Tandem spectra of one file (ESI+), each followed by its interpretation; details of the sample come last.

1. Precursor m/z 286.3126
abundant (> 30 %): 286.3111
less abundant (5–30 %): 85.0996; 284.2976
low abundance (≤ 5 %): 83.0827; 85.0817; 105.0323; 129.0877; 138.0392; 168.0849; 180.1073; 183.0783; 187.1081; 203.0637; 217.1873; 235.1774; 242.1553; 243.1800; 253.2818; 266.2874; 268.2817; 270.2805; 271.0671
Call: Ion formula probably C18H40NO+. A better scan would help confirm this. Retention time: 10.8 min.

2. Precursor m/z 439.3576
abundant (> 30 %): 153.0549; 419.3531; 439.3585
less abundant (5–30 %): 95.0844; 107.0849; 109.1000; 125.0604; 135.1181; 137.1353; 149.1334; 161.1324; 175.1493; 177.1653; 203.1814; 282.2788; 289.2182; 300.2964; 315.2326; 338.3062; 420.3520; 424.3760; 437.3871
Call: Ion formula probably C30H47O2+. Retention time: 10.7 min.

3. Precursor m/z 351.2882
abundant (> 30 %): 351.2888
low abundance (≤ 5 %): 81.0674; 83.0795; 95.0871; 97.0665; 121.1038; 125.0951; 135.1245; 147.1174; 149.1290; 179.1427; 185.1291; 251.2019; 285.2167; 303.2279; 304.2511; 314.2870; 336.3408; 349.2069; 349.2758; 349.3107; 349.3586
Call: The ion is C20H40NaO3+. This ion alone may not settle the call. Retention time: 10.3 min.

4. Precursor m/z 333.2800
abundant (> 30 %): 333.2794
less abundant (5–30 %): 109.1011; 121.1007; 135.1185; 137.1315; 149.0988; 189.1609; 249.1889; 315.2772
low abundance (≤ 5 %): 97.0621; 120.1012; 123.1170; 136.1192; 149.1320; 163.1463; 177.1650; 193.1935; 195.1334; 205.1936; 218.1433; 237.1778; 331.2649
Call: The ion is C22H37O2+. Retention time: 10.5 min.

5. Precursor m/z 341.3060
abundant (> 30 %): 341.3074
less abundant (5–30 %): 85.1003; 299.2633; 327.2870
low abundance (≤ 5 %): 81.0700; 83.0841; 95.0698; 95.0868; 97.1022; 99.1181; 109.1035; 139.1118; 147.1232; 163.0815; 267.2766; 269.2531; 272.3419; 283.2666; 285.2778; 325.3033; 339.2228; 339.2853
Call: Ion formula probably C21H41O3+. Retention time: 10.7 min.

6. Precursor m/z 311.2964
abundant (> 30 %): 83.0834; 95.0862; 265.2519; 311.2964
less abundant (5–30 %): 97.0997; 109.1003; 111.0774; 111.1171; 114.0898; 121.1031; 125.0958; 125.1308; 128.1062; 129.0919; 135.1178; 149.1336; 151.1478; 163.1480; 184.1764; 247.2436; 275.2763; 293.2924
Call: The ion is C20H39O2+. Retention time: 10.7 min.

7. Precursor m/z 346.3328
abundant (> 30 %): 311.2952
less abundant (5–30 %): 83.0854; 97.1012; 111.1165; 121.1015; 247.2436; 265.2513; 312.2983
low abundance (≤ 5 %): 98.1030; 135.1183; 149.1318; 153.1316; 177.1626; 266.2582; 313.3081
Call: C20H44NO3+; most likely C20H40O3 as [M+NH4]+. No structure assigned. Class: Fatty Acyls. Estimated probability 0.97. Retention time: 10.4 min.
Assigned peaks: m/z 83.0854 C6H11+ | m/z 97.1012 C7H13+ | m/z 111.1165 C8H15+ | m/z 121.1015 C9H13+ | m/z 135.1183 C10H15+ | m/z 149.1318 C11H17+ | m/z 247.2436 C18H31+ (loss of C2H13NO3) | m/z 265.2513 C18H33O+ (loss of C2H11NO2) | m/z 311.2952 C20H39O2+ (loss of H2O + NH3)
Ranked candidates for C20H40O3 [M+NH4]+: ethyl 12-hydroxyoctadecanoate, CCCCCCC(O)CCCCCCCCCCC(=O)OCC 13% | ethyl 9-hydroxyoctadecanoate, CCCCCCCCCC(O)CCCCCCCC(=O)OCC 10% | ethyl 7-hydroxyoctadecanoate, CCCCCCCCCCCC(O)CCCCCC(=O)OCC 6% | CCCCCCCCCCC(O)CCCCCCC(=O)OCC (in silico) 4% | ethyl 10-hydroxyoctadecanoate, CCCCCCCCC(O)CCCCCCCCC(=O)OCC 4% | none of these 63%

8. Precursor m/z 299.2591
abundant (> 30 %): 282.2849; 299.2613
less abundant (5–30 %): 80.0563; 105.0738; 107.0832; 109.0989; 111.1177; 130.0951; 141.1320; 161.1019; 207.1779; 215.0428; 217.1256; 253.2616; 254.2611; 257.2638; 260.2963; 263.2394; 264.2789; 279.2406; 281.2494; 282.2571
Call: The ion is C18H35O3+. Retention time: 10.7 min.

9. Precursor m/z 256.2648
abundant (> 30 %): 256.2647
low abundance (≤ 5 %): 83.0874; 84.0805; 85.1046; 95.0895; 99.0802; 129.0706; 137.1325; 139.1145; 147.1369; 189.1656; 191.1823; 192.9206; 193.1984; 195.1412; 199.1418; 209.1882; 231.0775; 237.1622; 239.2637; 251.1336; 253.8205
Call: C16H34NO+; most likely C16H33NO as [M+H]+. No structure assigned. Retention time: 10.7 min.

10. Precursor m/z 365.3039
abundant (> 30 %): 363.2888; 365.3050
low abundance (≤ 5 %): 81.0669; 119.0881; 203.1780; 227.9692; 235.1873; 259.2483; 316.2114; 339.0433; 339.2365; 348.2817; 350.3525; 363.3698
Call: The ion is C21H42NaO3+. This ion alone may not settle the call. Retention time: 10.4 min.

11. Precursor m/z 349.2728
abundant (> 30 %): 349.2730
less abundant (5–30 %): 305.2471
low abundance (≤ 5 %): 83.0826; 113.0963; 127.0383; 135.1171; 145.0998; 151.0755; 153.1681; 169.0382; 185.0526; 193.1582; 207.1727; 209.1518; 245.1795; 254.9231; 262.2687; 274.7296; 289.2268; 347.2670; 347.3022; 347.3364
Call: Ion formula probably C22H37O3+. A better scan would help confirm this. Retention time: 10.6 min.

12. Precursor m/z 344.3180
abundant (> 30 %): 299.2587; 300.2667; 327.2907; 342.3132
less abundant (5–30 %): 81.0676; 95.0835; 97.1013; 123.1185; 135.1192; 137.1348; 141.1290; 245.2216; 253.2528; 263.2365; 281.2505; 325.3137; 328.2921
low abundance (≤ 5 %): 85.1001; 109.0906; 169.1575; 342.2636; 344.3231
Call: The ion is C20H42NO3+. A better scan would help confirm this. Estimated probability 0.91. Retention time: 10.7 min.
Assigned peaks: m/z 97.1013 C7H13+ | m/z 253.2528 C17H33O+ (loss of C3H9NO2) | m/z 263.2365 C18H31O+ (loss of C2H11NO2) | m/z 299.2587 C18H35O3+ (loss of C2H7N) | m/z 327.2907 C20H39O3+ (loss of NH3)

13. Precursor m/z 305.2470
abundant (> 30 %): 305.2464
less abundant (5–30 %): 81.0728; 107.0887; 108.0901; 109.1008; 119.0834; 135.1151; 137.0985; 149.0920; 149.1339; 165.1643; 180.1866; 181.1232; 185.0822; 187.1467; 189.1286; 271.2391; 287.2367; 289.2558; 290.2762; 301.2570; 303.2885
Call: The ion is C18H34NaO2+. This ion alone may not settle the call. Retention time: 10.5 min.

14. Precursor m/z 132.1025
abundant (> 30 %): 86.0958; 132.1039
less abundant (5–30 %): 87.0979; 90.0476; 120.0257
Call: Precursor loses CH2O2 to 86.0958. By mass alone: 86.0958 C5H12N+. Candidate ion formulas, none certain: C6H14NO2+ (score 0.33, explains 50%). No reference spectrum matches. Retention time: 10.8 min.

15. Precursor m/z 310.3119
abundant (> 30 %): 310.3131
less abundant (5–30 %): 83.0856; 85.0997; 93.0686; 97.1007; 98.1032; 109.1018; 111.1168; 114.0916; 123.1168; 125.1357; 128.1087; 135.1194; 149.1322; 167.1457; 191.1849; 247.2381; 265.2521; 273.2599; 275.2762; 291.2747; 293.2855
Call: C20H40NO+; most likely C20H39NO as [M+H]+. No structure assigned. Retention time: 10.7 min.

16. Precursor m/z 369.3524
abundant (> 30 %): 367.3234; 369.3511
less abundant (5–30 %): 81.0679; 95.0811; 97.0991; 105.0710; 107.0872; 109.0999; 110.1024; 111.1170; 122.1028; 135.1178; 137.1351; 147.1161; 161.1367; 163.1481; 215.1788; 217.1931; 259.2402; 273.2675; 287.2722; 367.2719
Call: The ion is C27H45+. Retention time: 10.6 min.

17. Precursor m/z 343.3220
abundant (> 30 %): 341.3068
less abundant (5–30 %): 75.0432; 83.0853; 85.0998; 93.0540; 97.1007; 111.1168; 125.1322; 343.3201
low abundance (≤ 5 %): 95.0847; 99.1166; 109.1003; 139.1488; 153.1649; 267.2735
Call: The ion is C21H43O3+. Retention time: 10.5 min.

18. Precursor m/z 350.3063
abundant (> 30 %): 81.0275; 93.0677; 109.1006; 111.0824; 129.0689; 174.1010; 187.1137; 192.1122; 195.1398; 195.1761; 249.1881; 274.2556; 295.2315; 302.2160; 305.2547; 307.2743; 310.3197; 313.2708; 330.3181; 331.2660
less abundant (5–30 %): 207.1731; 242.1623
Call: The ion is C22H40NO2+. Retention time: 10.6 min.

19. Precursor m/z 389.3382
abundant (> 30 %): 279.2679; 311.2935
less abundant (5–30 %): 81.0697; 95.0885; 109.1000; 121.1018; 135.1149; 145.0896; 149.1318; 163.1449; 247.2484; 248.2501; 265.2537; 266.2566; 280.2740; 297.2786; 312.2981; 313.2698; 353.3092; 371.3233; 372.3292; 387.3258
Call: By mass alone: 121.1018 C9H13+, 81.0697 C6H9+. No formula scored well. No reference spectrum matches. Retention time: 10.5 min.

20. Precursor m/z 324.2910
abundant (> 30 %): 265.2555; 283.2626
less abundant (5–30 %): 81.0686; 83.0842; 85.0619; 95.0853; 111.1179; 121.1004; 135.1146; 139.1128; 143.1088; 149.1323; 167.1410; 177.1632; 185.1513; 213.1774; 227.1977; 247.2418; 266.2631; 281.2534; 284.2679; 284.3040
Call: The ion is C20H38NO2+. A better scan would help confirm this. Retention time: 10.5 min.

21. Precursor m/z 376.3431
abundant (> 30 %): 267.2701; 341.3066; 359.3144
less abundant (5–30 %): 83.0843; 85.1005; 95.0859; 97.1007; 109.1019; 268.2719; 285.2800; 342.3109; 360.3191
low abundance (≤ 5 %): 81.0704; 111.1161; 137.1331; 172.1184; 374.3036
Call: Likely the lipid MG 18:0 (C21H42O4, [M+NH4]+). Estimated probability 0.73. Retention time: 10.6 min.
Assigned peaks: m/z 81.0704 C6H9+ | m/z 85.1005 C6H13+ | m/z 95.0859 C7H11+ | m/z 97.1007 C7H13+ | m/z 109.1019 C8H13+ | m/z 137.1331 C10H17+ | m/z 267.2701 C18H35O+ | m/z 285.2800 C18H37O2+ (loss of C3H9NO2) | m/z 341.3066 C21H41O3+ (loss of H2O + NH3) | m/z 359.3144 C21H43O4+ (loss of NH3)

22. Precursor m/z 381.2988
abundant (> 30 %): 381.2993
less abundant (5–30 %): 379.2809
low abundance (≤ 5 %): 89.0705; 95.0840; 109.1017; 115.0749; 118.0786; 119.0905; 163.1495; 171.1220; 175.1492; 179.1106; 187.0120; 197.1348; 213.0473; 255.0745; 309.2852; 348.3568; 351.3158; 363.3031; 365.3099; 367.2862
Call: Ion formula probably C21H42NaO4+. A better scan would help confirm this. Retention time: 10.6 min.

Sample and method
Sample origin: Mus musculus
Acquired on: maXis
Treatment: high-fat diet
Method: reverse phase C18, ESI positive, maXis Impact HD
Antibiotics: none
Extract: ethanol-water (9:1)
Health: NASH, obesity, CD8KO
Genotype: Cd8a knockout
Material: feces
Time: 6 months
Strain: C57Bl/6
Dataset: Steatohepatitis progresses to cancer via immunosuppression of HCC directed CD8+ T cells
MassIVE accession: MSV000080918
